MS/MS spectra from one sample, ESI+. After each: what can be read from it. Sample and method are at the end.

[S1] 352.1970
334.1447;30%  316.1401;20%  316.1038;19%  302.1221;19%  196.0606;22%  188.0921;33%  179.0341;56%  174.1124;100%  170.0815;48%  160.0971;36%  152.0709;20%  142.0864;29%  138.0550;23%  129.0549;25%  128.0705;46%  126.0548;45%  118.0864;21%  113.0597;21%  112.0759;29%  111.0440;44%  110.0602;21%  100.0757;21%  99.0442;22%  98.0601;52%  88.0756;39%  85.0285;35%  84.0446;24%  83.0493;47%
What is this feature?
By mass alone: 174.1124 C8H16NO3+, 160.0971 C7H14NO3+, 128.0705 C6H10NO2+, 126.0548 C6H8NO2+, 111.0440 C6H7O2+, 98.0601 C5H8NO+, 88.0756 C4H10NO+, 83.0493 C5H7O+. Retention time: 0.7 min.

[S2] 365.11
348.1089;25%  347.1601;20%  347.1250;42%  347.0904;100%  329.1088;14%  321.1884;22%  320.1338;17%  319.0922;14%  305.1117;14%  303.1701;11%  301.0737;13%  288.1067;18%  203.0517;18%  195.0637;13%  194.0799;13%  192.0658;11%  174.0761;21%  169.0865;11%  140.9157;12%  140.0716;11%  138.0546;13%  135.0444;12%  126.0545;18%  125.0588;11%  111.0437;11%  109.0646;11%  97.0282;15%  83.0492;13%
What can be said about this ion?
By mass alone: 174.0761 C7H12NO4+, 169.0865 C9H13O3+, 138.0546 C7H8NO2+, 109.0646 C7H9O+, 97.0282 C5H5O2+, 83.0492 C5H7O+. Retention time: 0.7 min.

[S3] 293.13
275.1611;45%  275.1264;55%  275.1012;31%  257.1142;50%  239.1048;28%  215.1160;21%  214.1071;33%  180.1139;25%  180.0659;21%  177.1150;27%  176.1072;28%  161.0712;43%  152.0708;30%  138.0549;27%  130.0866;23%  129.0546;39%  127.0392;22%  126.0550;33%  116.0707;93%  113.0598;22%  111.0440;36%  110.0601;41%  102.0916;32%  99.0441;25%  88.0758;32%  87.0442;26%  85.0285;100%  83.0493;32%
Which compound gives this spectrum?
By mass alone: 126.0550 C6H8NO2+, 116.0707 C5H10NO2+, 111.0440 C6H7O2+, 110.0601 C6H8NO+, 102.0916 C5H12NO+, 88.0758 C4H10NO+, 85.0285 C4H5O2+, 83.0493 C5H7O+. Retention time: 0.6 min.

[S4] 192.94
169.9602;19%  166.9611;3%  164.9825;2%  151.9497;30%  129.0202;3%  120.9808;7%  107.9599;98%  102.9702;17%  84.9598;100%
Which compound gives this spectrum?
Likely inorganic or metal-containing ion. Retention time: 0.6 min.

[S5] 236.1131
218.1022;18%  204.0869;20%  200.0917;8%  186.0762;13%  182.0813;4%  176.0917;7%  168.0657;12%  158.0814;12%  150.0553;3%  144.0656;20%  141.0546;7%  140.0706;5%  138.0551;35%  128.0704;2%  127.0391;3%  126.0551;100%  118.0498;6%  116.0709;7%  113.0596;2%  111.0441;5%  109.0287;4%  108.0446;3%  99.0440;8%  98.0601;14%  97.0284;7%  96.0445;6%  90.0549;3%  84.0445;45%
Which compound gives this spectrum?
By mass alone: 158.0814 C7H12NO3+, 144.0656 C6H10NO3+, 118.0498 C4H8NO3+, 116.0709 C5H10NO2+, 99.0440 C5H7O2+, 98.0601 C5H8NO+, 84.0445 C4H6NO+. Retention time: 0.9 min.

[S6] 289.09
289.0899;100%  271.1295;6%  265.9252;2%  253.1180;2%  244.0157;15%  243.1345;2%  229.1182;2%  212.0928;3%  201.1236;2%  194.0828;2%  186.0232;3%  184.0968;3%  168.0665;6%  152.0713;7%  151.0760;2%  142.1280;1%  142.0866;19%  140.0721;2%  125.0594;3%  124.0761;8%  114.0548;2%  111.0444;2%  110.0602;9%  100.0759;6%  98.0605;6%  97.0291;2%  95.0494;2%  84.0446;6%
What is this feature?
By mass alone: 142.0866 C7H12NO2+, 125.0594 C7H9O2+, 124.0761 C7H10NO+, 111.0444 C6H7O2+, 110.0602 C6H8NO+, 100.0759 C5H10NO+, 98.0605 C5H8NO+, 84.0446 C4H6NO+. Retention time: 0.9 min.

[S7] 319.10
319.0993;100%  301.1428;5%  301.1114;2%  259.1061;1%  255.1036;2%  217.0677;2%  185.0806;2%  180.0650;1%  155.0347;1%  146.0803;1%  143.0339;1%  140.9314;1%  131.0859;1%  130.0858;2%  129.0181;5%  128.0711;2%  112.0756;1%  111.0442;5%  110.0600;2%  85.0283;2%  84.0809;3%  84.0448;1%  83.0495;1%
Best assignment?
By mass alone: 143.0339 C6H7O4+, 128.0711 C6H10NO2+, 112.0756 C6H10NO+, 111.0442 C6H7O2+, 110.0600 C6H8NO+, 85.0283 C4H5O2+, 84.0809 C5H10N+, 84.0448 C4H6NO+. Retention time: 0.9 min.

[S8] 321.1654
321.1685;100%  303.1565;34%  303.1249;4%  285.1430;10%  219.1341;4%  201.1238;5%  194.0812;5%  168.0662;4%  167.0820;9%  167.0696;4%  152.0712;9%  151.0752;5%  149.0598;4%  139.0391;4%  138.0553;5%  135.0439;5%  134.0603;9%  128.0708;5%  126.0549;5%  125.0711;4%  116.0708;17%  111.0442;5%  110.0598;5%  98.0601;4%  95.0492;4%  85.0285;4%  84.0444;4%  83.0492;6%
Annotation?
By mass alone: 167.0820 C8H11N2O2+, 152.0712 C8H10NO2+, 138.0553 C7H8NO2+, 128.0708 C6H10NO2+, 126.0549 C6H8NO2+, 116.0708 C5H10NO2+, 110.0598 C6H8NO+, 83.0492 C5H7O+. Retention time: 0.9 min.

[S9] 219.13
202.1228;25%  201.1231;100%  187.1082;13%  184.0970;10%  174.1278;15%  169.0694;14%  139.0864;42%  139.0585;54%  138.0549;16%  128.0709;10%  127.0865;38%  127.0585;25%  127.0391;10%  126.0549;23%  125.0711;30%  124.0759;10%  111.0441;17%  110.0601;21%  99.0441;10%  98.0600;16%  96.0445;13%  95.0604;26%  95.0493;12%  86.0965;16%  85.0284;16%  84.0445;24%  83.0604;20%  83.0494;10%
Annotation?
Unassigned. Retention time: 0.7 min.

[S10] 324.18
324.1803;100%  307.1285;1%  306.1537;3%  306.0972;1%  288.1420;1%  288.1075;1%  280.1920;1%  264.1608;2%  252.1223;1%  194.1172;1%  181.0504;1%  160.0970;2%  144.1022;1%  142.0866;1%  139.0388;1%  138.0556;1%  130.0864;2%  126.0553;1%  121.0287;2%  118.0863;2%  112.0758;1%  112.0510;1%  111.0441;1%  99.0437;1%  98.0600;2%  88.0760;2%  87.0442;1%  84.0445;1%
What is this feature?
By mass alone: 160.0970 C7H14NO3+, 144.1022 C7H14NO2+, 130.0864 C6H12NO2+, 118.0863 C5H12NO2+, 98.0600 C5H8NO+, 88.0760 C4H10NO+, 87.0442 C4H7O2+, 84.0445 C4H6NO+. Retention time: 0.7 min.

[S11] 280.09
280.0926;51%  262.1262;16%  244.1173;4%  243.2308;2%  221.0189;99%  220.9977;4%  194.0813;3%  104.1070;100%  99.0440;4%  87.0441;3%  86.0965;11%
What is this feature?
By mass alone: 86.0965 C5H12N+. Retention time: 0.6 min.

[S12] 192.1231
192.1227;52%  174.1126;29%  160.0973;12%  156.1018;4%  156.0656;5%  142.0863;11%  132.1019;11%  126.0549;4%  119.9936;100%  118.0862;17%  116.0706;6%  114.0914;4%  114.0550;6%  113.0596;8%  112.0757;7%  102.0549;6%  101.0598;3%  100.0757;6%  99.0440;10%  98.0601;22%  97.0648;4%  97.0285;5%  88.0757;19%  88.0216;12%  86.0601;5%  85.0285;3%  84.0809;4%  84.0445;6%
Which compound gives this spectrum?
By mass alone: 174.1126 C8H16NO3+, 160.0973 C7H14NO3+, 132.1019 C6H14NO2+, 118.0862 C5H12NO2+, 116.0706 C5H10NO2+, 102.0549 C4H8NO2+, 100.0757 C5H10NO+, 88.0757 C4H10NO+. Retention time: 0.7 min.

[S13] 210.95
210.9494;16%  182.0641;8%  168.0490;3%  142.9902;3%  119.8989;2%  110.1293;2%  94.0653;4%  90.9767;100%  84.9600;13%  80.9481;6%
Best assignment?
Likely inorganic or metal-containing ion. Retention time: 0.6 min.

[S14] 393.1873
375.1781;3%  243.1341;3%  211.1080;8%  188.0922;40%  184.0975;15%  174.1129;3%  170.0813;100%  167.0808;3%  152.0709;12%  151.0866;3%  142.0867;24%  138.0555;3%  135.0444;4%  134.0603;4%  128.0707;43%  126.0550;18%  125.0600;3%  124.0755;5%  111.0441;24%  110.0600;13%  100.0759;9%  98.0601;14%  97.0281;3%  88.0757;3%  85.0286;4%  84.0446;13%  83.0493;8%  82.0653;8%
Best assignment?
By mass alone: 170.0813 C8H12NO3+, 142.0867 C7H12NO2+, 128.0707 C6H10NO2+, 126.0550 C6H8NO2+, 111.0441 C6H7O2+, 110.0600 C6H8NO+, 98.0601 C5H8NO+, 84.0446 C4H6NO+. Retention time: 0.9 min.

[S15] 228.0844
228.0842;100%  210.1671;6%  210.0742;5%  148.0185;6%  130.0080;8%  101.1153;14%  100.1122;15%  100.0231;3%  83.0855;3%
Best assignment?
By mass alone: 100.1122 C6H14N+. Retention time: 0.8 min.

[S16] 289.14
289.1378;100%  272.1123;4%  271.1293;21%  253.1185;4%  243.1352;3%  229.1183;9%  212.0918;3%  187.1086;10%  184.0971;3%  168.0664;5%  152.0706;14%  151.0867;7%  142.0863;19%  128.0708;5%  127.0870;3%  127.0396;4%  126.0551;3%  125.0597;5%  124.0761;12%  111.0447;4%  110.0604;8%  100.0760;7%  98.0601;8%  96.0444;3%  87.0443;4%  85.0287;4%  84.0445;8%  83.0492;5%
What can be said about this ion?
By mass alone: 152.0706 C8H10NO2+, 151.0867 C8H11N2O+, 142.0863 C7H12NO2+, 124.0761 C7H10NO+, 110.0604 C6H8NO+, 100.0760 C5H10NO+, 98.0601 C5H8NO+, 84.0445 C4H6NO+. Retention time: 0.9 min.

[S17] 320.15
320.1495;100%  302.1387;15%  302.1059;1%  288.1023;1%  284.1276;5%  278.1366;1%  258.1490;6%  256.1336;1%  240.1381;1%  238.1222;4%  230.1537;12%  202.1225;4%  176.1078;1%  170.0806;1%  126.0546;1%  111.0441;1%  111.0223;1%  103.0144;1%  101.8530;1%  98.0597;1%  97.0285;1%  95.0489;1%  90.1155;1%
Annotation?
By mass alone: 111.0441 C6H7O2+, 98.0597 C5H8NO+, 97.0285 C5H5O2+, 95.0489 C6H7O+. Retention time: 0.8 min.

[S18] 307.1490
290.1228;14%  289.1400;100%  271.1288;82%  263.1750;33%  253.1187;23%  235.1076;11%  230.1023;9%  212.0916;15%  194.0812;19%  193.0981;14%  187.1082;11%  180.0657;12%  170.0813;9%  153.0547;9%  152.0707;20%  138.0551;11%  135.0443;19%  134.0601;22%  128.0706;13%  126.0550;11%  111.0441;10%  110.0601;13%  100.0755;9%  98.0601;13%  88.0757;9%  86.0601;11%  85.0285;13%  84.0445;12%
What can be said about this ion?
By mass alone: 152.0707 C8H10NO2+, 138.0551 C7H8NO2+, 128.0706 C6H10NO2+, 126.0550 C6H8NO2+, 110.0601 C6H8NO+, 98.0601 C5H8NO+, 85.0285 C4H5O2+, 84.0445 C4H6NO+. Retention time: 0.6 min.

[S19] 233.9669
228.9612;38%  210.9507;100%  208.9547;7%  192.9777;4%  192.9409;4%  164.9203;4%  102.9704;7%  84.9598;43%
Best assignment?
Likely inorganic or metal-containing ion. Retention time: 0.6 min.

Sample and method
Source given for the study: environmental samples
Instrument: Q Exactive
Preparation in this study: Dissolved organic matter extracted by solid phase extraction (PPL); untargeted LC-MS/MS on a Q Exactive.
Sample metadata: setting: coral reef incubation experiment; extract: solid phase extraction PPL; material: coral reef dissolved organic matter (PPL extract)
Data set: Coral reef DOM - REACTOME Hawaii 2017
Accession: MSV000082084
